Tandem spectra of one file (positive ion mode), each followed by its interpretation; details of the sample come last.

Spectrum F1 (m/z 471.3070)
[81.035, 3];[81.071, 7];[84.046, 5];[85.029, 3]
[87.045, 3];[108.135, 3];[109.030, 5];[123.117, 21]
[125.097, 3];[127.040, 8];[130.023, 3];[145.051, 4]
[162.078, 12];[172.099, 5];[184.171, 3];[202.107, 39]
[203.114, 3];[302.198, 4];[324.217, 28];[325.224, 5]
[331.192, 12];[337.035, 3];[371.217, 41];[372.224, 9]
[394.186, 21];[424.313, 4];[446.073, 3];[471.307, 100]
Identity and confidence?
Tentative composition C24H43N2O7+. This scan alone may not settle the call. Estimated probability 0.76. RT = 3.7 min.
Peak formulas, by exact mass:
- 81.071 C6H9+
- 85.029 C4H5O2+
- 123.117 C9H15+
- 125.097 C8H13O+
- 127.040 C6H7O3+
- 145.051 C6H9O4+
- 162.078 C9H10N2O+•
- 172.099 C11H12N2+•
- 202.107 C9H16NO4+
- 302.198 C15H28NO5+
- 324.217 C18H30NO4+
- 325.224 C15H33O7+
- 371.217 C18H31N2O6+
- 471.307 C24H43N2O7+ precursor

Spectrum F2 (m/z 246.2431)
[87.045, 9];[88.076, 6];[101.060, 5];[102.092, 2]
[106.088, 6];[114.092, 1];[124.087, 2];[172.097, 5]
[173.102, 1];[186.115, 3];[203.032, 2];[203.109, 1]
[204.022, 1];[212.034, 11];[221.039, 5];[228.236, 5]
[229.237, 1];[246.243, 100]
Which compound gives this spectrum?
Tentative composition C14H32NO2+. The call may need more than this one scan. RT = 3.7 min

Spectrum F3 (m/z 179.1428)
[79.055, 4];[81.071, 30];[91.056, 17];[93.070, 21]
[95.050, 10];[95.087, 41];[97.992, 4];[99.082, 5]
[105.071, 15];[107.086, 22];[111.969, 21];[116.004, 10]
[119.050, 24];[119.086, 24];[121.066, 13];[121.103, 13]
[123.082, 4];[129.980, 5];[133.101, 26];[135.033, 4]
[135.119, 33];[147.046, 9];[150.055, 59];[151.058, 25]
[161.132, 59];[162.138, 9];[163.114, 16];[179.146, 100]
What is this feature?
Mass differences fit H2O to 161.132, C2H6O to 133.101. By mass alone: 161.132 C12H17+, 133.101 C10H13+, 119.086 C9H11+, 107.086 C8H11+, 93.070 C7H9+. RT = 3.9 min

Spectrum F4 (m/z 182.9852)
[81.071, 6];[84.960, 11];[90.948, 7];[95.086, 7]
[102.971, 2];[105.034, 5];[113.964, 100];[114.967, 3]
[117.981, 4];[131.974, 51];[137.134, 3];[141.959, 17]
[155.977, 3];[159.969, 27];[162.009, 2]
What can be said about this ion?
Likely inorganic or metal-containing ion. Estimated probability 0.80. RT = 3.7 min

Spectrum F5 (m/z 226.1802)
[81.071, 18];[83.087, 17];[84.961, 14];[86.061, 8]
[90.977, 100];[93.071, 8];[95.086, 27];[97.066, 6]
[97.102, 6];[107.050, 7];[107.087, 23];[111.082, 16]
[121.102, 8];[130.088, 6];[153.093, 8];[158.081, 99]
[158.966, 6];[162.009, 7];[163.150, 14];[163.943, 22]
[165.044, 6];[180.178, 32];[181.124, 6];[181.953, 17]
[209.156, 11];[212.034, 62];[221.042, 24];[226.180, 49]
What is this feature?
The ion is C13H24NO2+. This scan alone may not settle the call. Much of the strong signal is not assigned to this ion. RT = 3.7 min

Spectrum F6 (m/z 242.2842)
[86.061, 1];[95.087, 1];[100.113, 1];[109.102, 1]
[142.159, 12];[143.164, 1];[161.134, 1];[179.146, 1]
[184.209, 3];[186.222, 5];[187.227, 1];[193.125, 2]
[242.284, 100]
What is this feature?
The ion is C16H36N+. Likely class: Organonitrogen compounds. This scan alone may not settle the call. Estimated probability 0.98. RT = 3.9 min.
Peak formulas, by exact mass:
- 100.113 C6H14N+
- 142.159 C9H20N+
- 186.222 C12H28N+ (loss of C4H8)
- 242.284 C16H36N+ precursor

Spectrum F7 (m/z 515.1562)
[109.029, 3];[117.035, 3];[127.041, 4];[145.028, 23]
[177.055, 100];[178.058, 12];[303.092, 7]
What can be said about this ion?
Ion C26H27O11+, likely [M+H]+ of C26H26O11; structure open. Likely class: Cinnamic acids and derivatives. Estimated probability 0.71. RT = 3.7 min.
Peak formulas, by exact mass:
- 145.028 C9H5O2+
- 177.055 C10H9O3+
Structure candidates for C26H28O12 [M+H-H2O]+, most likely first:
- 0.09 COc1cc(C=CC(=O)OC2C(O)C(O)C(O)C(OC(=O)C=Cc3ccc(O)c(OC)c3)C2O)ccc1O
- 0.06 COc1cc(C=CC(=O)OC2C(O)C(O)C(OC(=O)C=Cc3ccc(O)c(OC)c3)C(O)C2O)ccc1O
- 0.85 other

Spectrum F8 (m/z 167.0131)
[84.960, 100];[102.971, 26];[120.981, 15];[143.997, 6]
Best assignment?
Likely inorganic or metal-containing ion. Estimated probability 0.80. RT = 3.7 min

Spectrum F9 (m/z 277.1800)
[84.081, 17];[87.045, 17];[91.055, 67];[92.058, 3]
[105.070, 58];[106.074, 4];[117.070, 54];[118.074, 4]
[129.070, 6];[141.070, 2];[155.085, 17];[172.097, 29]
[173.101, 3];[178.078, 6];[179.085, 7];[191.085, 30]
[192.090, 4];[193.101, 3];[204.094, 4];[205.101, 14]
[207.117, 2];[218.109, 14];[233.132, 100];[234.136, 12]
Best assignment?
By mass alone: 129.070 C10H9+, 117.070 C9H9+, 105.070 C8H9+, 91.055 C7H7+, 87.045 C4H7O2+, 84.081 C5H10N+. Commonly read as 91.055 (benzyl or tropylium), 84.081 (lysine or pipecolate immonium), though other structures fit. RT = 3.9 min

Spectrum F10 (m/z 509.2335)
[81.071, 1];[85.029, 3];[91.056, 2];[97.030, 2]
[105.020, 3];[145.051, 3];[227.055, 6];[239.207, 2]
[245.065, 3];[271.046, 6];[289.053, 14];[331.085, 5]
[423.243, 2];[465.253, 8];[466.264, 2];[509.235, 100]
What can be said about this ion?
Tentative composition C24H38NaO10+. This scan alone may not settle the call. Estimated probability 0.74. RT = 3.8 min.
Peak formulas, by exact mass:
- 81.071 C6H9+
- 85.029 C4H5O2+
- 227.055 C10H11O6+
- 245.065 C10H13O7+
- 271.046 C11H11O8+
- 289.053 C9H14NaO9+
- 509.235 C24H38NaO10+ precursor

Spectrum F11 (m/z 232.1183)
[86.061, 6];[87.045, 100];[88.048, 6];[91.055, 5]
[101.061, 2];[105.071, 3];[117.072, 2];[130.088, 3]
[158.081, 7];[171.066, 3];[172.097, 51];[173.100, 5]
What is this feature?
[M+H]+ of C10H17NO5; best candidate, uncertain: 2-[acetyl(2-acetyloxyethyl)amino]ethyl acetate, CC(=O)OCCN(CCOC(C)=O)C(C)=O. Likely class: Carboxylic acids and derivatives. Estimated probability 0.52. RT = 3.8 min.
Peak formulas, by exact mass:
- 86.061 C4H8NO+
- 87.045 C4H7O2+
- 91.055 C7H7+
- 158.081 C7H12NO3+ (loss of C3H6O2)
- 172.097 C8H14NO3+ (loss of C2H4O2)
Structure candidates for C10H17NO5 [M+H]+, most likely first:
- 0.52 2-[acetyl(2-acetyloxyethyl)amino]ethyl acetate, CC(=O)OCCN(CCOC(C)=O)C(C)=O
- 0.48 other

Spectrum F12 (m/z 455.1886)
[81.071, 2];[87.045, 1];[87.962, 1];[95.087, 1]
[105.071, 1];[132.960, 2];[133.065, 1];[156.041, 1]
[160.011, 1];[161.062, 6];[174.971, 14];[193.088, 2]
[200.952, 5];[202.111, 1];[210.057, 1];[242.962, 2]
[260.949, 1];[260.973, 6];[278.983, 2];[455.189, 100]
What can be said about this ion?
The ion is C20H32NaO10+. Another ion of the same compound would help confirm this. RT = 3.6 min

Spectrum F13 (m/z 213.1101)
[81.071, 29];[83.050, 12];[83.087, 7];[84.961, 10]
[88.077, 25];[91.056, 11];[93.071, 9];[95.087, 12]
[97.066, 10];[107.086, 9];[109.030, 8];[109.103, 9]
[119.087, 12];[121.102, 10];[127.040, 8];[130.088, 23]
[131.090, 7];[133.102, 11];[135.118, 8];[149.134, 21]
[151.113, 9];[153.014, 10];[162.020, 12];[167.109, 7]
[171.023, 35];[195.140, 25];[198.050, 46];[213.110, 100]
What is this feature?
Tentative composition C9H18NaO4+. Another ion of the same compound would help confirm this. Much of the strong signal is not assigned to this ion. RT = 3.6 min

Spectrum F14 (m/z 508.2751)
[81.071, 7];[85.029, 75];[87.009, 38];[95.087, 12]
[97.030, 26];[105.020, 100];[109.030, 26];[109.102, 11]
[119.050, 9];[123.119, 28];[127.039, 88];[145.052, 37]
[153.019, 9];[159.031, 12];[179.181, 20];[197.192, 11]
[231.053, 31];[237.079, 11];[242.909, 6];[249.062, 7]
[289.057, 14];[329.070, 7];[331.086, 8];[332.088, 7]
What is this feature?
By mass alone: 127.039 C6H7O3+, 85.029 C4H5O2+. RT = 3.8 min

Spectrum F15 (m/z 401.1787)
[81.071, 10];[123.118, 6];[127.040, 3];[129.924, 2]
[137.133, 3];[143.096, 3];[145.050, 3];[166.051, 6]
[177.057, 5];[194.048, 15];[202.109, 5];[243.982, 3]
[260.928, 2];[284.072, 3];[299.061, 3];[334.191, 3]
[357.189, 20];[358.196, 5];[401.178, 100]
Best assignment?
The ion is C17H30NaO9+. This scan alone may not settle the call. RT = 3.6 min

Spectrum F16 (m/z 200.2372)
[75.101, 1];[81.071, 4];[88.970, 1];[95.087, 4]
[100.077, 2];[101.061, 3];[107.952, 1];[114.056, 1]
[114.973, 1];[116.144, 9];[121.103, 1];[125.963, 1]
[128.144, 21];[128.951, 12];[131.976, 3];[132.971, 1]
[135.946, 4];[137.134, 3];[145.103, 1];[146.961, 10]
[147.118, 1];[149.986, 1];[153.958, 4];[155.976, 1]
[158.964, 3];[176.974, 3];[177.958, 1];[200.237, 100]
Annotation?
Tentative composition C13H30N+. RT = 3.8 min

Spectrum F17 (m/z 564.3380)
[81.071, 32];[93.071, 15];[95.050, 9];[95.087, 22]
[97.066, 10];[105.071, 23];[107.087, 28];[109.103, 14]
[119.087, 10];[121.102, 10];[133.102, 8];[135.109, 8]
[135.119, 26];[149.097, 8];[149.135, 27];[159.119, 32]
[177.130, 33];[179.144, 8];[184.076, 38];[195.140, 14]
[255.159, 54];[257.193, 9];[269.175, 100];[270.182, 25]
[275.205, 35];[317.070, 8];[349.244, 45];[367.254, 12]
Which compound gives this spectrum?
By mass alone: 149.097 C10H13O+, 133.102 C10H13+. RT = 3.9 min

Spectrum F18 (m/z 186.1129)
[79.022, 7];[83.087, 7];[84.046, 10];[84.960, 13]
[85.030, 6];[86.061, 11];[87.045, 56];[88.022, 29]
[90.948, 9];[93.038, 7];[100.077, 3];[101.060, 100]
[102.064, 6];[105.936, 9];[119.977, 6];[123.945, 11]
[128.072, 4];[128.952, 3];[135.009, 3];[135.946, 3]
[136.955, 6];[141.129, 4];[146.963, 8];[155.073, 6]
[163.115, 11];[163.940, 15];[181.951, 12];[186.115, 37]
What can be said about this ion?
Tentative composition C9H16NO3+. Estimated probability 0.78. RT = 3.7 min.
Peak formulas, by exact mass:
- 86.061 C4H8NO+
- 87.045 C4H7O2+ (loss of C5H9NO)
- 101.060 C5H9O2+ (loss of C4H7NO)
- 128.072 C6H10NO2+ (loss of C3H6O)

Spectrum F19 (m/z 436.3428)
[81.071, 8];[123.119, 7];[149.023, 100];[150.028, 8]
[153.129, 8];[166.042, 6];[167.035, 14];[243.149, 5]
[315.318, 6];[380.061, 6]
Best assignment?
The ion is C26H46NO4+. This scan alone may not settle the call. Estimated probability 0.92. RT = 3.7 min.
Peak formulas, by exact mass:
- 149.023 C8H5O3+
Structure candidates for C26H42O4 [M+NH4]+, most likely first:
- 0.16 Dinonyl phthalate, CCCCCCCCCOC(=O)c1ccccc1C(=O)OCCCCCCCCC
- 0.06 2-octadecoxycarbonylbenzoic acid, CCCCCCCCCCCCCCCCCCOC(=O)c1ccccc1C(=O)O
- 0.04 Octyl decyl phthalate, CCCCCCCCCCOC(=O)c1ccccc1C(=O)OCCCCCCCC
- 0.04 2-(16-methylheptadecan-7-yloxycarbonyl)benzoic acid, CCCCCCC(CCCCCCCCC(C)C)OC(=O)c1ccccc1C(=O)O
- 0.03 Di(2,6-dimethyl-4-heptyl) phthalate, CC(C)CC(CC(C)C)OC(=O)c1ccccc1C(=O)OC(CC(C)C)CC(C)C
- 0.67 other

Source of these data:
Sample origin: Zea mays
Instrument: Q-Exactive
Run details: method: Q-Exactive LC-MS/MS; health: healthy
Project: 3D-Maize I
